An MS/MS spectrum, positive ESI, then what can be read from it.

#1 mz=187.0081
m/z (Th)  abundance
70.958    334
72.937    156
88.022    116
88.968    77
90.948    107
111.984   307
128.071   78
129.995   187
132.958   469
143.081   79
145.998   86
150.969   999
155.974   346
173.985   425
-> Reads as inorganic or metal-containing ion. (p = 0.80). tR 3.9 min.

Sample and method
Mass spectrometer: Q Exactive
Run type: blank
Dataset: BAAT knockout mouse metabolome
Tags: Mouse, bile acid, BAAT
